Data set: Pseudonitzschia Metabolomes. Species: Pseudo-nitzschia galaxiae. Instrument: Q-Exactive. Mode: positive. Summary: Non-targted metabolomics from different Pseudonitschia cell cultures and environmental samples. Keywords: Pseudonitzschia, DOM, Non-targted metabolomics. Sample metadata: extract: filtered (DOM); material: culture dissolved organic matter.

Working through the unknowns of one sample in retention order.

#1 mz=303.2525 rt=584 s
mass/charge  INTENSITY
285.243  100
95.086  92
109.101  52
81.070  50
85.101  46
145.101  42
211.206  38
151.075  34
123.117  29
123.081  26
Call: Tentatively the lipid MG 14:0 (C17H34O4, [M+H]+).
Peak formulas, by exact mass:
- 285.243: C17H33O3+ loss of H2O
- 211.206: C14H27O+ loss of C3H8O3
- 145.101: C11H13+
- 123.117: C9H15+
- 123.081: C8H11O+
- 109.101: C8H13+
- 95.086: C7H11+
- 85.101: C6H13+
- 81.070: C6H9+

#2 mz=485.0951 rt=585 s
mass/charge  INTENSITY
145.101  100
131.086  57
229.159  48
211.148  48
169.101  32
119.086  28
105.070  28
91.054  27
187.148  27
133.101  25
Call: Fragments with one fitting formula: 169.101 C13H13+, 145.101 C11H13+, 133.101 C10H13+, 131.086 C10H11+, 119.086 C9H11+, 105.070 C8H9+, 91.054 C7H7+. Often a marker: 91.054 (benzyl or tropylium); isomers are possible. Formula candidates: C17H25O14S+ (score 0.28, explains 100%). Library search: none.

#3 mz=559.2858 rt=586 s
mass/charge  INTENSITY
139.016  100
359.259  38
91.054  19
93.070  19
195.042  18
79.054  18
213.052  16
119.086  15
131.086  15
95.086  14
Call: Best ion formula, uncertain: C28H48O7PS+.
Peak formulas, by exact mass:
- 359.259: C23H35O3+
- 213.052: C6H14O6P+
- 195.042: C6H12O5P+
- 139.016: C3H8O4P+
- 131.086: C10H11+
- 119.086: C9H11+
- 95.086: C7H11+
- 93.070: C7H9+
- 91.054: C7H7+
- 79.054: C6H7+

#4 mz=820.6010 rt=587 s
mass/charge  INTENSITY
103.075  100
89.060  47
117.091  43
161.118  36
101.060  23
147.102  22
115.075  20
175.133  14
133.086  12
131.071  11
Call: Best ion formula, uncertain: C40H86NO15+.
Candidates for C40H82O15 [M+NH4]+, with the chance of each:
- CC(CO)OCC(C)OCC(C)OCC(C)OCC(C)OCC(C)OCC(C)OCC(C)OCC(C)OCC(C)OCC(C)OCC(C)OCCOCCO (in silico), p=0.10
- none of these, p=0.90
Peak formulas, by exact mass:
- 175.133: C9H19O3+
- 161.118: C8H17O3+
- 147.102: C7H15O3+
- 133.086: C6H13O3+
- 131.071: C6H11O3+
- 117.091: C6H13O2+
- 115.075: C6H11O2+
- 103.075: C5H11O2+
- 101.060: C5H9O2+
- 89.060: C4H9O2+

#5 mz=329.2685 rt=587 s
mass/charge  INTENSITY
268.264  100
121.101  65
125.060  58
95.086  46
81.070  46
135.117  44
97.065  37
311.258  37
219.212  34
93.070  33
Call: Composition C19H37O4+; not identified further.
Peak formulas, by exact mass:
- 311.258: C19H35O3+ loss of H2O
- 219.212: C16H27+
- 135.117: C10H15+
- 125.060: C7H9O2+
- 121.101: C9H13+
- 97.065: C6H9O+
- 95.086: C7H11+
- 93.070: C7H9+
- 81.070: C6H9+

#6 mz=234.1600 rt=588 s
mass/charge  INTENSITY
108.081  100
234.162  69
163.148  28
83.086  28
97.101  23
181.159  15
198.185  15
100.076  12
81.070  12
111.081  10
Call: Fragments with one fitting formula: 163.148 C12H19+, 111.081 C7H11O+, 108.081 C7H10N+, 100.076 C5H10NO+, 97.101 C7H13+, 83.086 C6H11+, 81.070 C6H9+. Formula candidates: C13H20N3O+ (score 0.34, explains 86%). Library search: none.

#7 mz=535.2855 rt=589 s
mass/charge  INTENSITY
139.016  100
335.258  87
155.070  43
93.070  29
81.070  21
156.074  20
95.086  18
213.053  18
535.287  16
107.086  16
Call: Formula candidates: C26H48O7PS+ (score 0.65, explains 95%). Top candidate: [M+H]+ of C26H47O7PS. If C26H48O7PS+: peaks explained: 335.258 C21H35O3+, 213.053 C6H14O6P+, 155.070 C8H11O3+, 139.016 C3H8O4P+, 107.086 C8H11+, 95.086 C7H11+, 93.070 C7H9+, 81.070 C6H9+. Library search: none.

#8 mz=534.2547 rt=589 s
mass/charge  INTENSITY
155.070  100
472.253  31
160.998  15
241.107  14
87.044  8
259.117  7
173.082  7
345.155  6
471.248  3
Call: Composition C24H40NO12+; not identified further. This scan alone may not settle the call.
Peak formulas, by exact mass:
- 472.253: C23H38NO9+ loss of CH2O3
- 345.155: C16H25O8+
- 259.117: C12H19O6+
- 241.107: C12H17O5+
- 173.082: C8H13O4+
- 155.070: C8H11O3+
- 87.044: C4H7O2+
